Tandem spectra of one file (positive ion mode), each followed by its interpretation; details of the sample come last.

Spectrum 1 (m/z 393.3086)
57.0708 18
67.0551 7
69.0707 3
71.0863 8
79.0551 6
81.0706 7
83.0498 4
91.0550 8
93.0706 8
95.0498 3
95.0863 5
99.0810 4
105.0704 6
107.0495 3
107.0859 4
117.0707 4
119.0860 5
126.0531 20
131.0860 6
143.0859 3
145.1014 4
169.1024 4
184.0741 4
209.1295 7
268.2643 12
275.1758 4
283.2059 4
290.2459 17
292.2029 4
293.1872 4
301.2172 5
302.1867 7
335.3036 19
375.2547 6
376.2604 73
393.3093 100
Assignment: Composition C21H42N2NaO3+; not identified further. Another ion of the same compound would help confirm this. Retention time: 2.8 min.

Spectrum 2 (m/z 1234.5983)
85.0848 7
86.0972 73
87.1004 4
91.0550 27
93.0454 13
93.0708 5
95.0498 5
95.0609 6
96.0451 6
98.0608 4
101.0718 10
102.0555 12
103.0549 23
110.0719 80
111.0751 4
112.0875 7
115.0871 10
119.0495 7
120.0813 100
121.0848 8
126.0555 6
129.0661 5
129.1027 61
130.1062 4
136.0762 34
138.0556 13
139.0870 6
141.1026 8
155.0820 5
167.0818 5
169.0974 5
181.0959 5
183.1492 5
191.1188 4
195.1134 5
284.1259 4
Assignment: Low-mass fragments fit 129.0661 C5H9N2O2+, 120.0813 C8H10N+, 115.0871 C5H11N2O+, 112.0875 C5H10N3+, 110.0719 C5H8N3+, 103.0549 C8H7+, 102.0555 C4H8NO2+, 101.0718 C4H9N2O+, 96.0451 C5H6NO+, 95.0609 C5H7N2+, 95.0498 C6H7O+, 93.0454 C5H5N2+, 91.0550 C7H7+, 86.0972 C5H12N+. Commonly read as 120.0813 (phenylalanine immonium), 110.0719 (histidine immonium), 91.0550 (benzyl or tropylium), though other structures fit. Retention time: 2.6 min.

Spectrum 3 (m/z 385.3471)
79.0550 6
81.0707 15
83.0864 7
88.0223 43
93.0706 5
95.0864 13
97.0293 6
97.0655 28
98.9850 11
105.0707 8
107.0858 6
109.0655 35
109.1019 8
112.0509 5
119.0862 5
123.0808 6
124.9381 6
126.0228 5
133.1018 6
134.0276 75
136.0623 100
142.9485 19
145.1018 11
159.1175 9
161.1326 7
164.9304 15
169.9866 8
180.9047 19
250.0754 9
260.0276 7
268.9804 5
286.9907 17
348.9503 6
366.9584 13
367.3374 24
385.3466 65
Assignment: Composition C27H45O+; not identified further. A better scan would help confirm this. Some main peaks are unassigned, so the spectrum may be mixed. Retention time: 0.4 min.

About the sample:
Organism or sample type: Mus musculus
Instrument: Q Exactive Plus
Sample metadata: latitude and longitude as deposited: 35.19 N, 97.44 W; treatment: influenza A virus infection; material: lung tissue; method: C8 reverse phase, positive polarity, ddMS2, Q Exactive Plus; health: influenza; extract: methanol-water then dichloromethane-methanol
Study: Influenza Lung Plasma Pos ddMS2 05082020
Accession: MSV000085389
